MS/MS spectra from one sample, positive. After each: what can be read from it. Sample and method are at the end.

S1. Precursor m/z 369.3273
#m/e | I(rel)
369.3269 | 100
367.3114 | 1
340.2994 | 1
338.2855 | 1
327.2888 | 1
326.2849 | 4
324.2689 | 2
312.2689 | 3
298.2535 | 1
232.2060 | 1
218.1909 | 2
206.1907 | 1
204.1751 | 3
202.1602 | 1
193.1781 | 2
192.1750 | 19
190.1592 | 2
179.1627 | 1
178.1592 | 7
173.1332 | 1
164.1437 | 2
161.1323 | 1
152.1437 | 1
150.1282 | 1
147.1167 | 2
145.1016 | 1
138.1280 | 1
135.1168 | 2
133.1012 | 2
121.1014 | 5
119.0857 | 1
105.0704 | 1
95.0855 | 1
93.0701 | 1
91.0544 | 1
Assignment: Likely formula C25H40N2 ([M+H]+, ion C25H41N2+). Estimated probability 0.75. Elutes at 6.5 min.
Candidates for C25H40N2 [M+H]+, with the chance of each: 0.13 Haliclonadiamine, C1=CC2C(CC3CCCCC32)NCCCNC2CC3CCCCC3C2C=C1; 0.87 none of these
Peaks: 91.0544 C7H7+; 93.0701 C7H9+; 95.0855 C7H11+; 105.0704 C8H9+; 119.0857 C9H11+; 121.1014 C9H13+; 133.1012 C10H13+; 135.1168 C10H15+; 138.1280 C9H16N+; 145.1016 C11H13+; 147.1167 C11H15+; 150.1282 C10H16N+; 152.1437 C10H18N+; 161.1323 C12H17+; 164.1437 C11H18N+; 178.1592 C12H20N+ (loss of C13H21N); 190.1592 C13H20N+ (loss of C12H21N); 192.1750 C13H22N+ (loss of C12H19N); 204.1751 C14H22N+ (loss of C11H19N); 206.1907 C14H24N+ (loss of C11H17N); 218.1909 C15H24N+ (loss of C10H17N); 232.2060 C16H26N+ (loss of C9H15N); 298.2535 C21H32N+ (loss of C4H9N); 312.2689 C22H34N+ (loss of C3H7N); 324.2689 C23H34N+ (loss of C2H7N); 326.2849 C23H36N+ (loss of C2H5N); 340.2994 C24H38N+ (loss of CH3N); 369.3269 precursor

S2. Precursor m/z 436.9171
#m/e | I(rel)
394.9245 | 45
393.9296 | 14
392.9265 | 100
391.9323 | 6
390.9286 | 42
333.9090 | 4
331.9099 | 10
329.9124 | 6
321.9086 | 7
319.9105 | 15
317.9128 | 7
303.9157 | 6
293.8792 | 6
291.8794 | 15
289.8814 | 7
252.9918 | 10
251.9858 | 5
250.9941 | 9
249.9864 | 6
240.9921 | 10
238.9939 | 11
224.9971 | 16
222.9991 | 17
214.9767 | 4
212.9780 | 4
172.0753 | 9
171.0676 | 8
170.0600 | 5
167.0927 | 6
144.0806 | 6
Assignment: Precursor loses CO2 to 392.9265. Small ions: 144.0806 C10H10N+. Elutes at 5.7 min.

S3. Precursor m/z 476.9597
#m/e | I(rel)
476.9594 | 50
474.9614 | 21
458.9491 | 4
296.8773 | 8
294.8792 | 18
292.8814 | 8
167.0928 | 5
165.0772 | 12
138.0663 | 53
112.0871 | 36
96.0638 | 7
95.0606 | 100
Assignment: Small ions: 138.0663 C6H8N3O+, 112.0871 C5H10N3+, 95.0606 C5H7N2+. Elutes at 5.2 min.

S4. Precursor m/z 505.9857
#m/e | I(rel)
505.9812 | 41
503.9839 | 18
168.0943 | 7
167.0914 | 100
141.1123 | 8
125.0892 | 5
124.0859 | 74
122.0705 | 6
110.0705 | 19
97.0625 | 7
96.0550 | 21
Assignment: Small ions: 122.0705 C6H8N3+, 110.0705 C5H8N3+, 96.0550 C4H6N3+. Elutes at 5.9 min.

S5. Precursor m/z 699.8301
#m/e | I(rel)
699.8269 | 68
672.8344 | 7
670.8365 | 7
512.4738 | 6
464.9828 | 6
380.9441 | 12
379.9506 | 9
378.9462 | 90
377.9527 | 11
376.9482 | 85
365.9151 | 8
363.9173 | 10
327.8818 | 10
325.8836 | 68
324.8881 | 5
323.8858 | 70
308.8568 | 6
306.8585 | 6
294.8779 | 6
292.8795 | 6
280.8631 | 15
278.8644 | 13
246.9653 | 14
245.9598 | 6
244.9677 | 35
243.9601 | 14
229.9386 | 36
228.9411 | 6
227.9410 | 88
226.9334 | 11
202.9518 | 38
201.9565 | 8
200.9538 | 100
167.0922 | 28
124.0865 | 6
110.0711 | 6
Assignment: Likely inorganic or metal-containing ion. Estimated probability 0.80. Elutes at 6.1 min.

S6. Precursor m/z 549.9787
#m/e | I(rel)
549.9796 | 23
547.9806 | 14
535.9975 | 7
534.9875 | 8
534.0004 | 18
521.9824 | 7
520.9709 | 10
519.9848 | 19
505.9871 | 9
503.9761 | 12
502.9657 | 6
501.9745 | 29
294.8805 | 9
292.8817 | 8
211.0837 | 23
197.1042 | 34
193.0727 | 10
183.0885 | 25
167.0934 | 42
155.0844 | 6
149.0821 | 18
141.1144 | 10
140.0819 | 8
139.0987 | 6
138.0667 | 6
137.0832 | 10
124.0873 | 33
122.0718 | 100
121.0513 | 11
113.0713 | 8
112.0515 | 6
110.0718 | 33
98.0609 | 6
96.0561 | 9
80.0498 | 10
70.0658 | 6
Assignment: Precursor loses CH4S to 501.9745. Small ions: 149.0821 C7H9N4+, 140.0819 C6H10N3O+, 113.0713 C5H9N2O+, 80.0498 C5H6N+. Elutes at 5.4 min.

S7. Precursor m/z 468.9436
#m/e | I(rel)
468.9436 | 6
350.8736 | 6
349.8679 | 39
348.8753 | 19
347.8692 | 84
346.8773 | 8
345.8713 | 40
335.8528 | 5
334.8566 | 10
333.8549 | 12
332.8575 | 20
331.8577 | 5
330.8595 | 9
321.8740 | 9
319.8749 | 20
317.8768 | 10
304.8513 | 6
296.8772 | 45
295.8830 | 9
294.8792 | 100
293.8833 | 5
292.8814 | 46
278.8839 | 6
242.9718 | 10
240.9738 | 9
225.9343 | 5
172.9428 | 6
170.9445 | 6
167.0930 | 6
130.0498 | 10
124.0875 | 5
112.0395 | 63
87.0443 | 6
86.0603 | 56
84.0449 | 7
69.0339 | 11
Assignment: Likely inorganic or metal-containing ion. Estimated probability 0.80. Elutes at 6.4 min.

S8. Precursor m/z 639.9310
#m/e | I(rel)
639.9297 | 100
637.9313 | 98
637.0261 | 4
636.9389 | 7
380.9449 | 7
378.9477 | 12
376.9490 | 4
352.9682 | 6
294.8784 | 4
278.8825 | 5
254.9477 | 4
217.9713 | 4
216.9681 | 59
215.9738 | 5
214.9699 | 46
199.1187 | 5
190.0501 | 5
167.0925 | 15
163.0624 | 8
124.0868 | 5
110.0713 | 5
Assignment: Likely inorganic or metal-containing ion. Estimated probability 0.80. Elutes at 6.4 min.

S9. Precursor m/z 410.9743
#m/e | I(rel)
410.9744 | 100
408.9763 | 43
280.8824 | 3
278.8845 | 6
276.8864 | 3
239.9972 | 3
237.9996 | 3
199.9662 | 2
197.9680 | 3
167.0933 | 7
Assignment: Likely inorganic or metal-containing ion. Estimated probability 0.80. Elutes at 5.3 min.

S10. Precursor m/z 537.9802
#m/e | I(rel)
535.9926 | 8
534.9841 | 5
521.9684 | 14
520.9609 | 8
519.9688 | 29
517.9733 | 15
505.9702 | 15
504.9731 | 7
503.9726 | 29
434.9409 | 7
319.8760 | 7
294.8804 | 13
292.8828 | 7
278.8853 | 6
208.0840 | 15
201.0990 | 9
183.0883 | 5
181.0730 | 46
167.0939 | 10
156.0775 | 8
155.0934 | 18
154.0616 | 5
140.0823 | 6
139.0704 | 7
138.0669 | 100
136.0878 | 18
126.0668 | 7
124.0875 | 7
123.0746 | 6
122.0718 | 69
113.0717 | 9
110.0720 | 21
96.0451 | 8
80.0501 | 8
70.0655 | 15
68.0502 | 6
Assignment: Precursor loses H2O to 519.9688, HF to 517.9733. Small ions: 70.0655 C4H8N+. Elutes at 5.4 min.

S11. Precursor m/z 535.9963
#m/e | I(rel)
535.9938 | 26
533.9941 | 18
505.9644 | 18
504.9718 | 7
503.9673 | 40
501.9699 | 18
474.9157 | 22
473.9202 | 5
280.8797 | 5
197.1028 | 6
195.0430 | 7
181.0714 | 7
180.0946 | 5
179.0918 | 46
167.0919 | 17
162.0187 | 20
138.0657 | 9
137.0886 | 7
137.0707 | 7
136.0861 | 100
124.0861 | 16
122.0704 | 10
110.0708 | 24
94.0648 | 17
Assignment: Small ions: 138.0657 C6H8N3O+, 137.0707 C7H9N2O+, 136.0861 C7H10N3+, 124.0861 C6H10N3+, 110.0708 C5H8N3+, 94.0648 C6H8N+. Elutes at 5.0 min.

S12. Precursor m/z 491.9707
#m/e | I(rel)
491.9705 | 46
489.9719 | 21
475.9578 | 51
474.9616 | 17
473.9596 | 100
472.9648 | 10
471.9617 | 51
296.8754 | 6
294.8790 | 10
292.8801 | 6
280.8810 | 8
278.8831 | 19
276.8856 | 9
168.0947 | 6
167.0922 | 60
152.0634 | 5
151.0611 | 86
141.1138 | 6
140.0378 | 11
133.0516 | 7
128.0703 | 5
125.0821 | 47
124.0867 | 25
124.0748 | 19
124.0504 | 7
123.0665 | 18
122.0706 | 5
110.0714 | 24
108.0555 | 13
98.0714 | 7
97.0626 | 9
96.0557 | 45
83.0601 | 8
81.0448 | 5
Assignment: Precursor loses H2O to 473.9596. Small ions: 151.0611 C6H7N4O+, 128.0703 C6H10NO2+, 125.0821 C5H9N4+, 124.0867 C6H10N3+, 124.0504 C5H6N3O+, 123.0665 C5H7N4+, 122.0706 C6H8N3+, 110.0714 C5H8N3+, 108.0555 C5H6N3+, 98.0714 C4H8N3+, 96.0557 C4H6N3+, 83.0601 C4H7N2+, 81.0448 C4H5N2+. Elutes at 6.3 min.

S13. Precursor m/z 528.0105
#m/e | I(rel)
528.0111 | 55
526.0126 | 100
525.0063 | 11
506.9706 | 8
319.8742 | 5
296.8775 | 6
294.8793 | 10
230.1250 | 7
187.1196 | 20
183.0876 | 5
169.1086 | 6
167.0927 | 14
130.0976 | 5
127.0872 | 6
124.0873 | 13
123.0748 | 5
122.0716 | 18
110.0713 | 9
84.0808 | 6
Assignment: Small ions: 130.0976 C5H12N3O+, 110.0713 C5H8N3+, 84.0808 C5H10N+. Elutes at 5.3 min.

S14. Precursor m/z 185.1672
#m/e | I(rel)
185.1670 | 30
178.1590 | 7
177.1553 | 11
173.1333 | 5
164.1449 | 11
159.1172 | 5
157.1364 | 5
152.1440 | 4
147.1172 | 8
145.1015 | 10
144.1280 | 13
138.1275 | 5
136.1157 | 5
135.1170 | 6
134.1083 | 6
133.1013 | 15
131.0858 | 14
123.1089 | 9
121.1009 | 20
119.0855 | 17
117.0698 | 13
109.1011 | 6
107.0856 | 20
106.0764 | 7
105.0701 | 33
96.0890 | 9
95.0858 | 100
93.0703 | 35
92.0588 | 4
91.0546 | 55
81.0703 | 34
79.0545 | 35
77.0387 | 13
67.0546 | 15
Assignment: Small ions: 81.0703 C6H9+, 67.0546 C5H7+. Elutes at 6.4 min.

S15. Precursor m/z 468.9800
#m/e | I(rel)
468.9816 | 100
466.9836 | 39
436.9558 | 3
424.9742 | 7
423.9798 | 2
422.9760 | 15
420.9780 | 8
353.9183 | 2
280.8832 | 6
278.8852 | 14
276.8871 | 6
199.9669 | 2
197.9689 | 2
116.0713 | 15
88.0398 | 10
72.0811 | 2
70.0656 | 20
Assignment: Likely inorganic or metal-containing ion. Estimated probability 0.80. Elutes at 5.4 min.

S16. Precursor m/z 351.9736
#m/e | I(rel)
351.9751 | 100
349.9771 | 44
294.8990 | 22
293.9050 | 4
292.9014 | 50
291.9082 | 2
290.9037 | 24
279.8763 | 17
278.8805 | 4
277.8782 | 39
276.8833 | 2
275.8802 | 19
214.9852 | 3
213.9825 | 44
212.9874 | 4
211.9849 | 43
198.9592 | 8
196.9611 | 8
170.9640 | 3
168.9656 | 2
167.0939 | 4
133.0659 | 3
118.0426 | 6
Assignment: Likely inorganic or metal-containing ion. Estimated probability 0.80. Elutes at 5.5 min.

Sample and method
Organism: Suberea (sponge)
Method: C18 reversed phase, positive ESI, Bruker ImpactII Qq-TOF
Material: frozen sponge tissue
Setting: Solomon Islands
Extract: dichloromethane-methanol (1:1)
Title: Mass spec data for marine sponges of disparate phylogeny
Keywords: Marine sponge, Natural products
Repository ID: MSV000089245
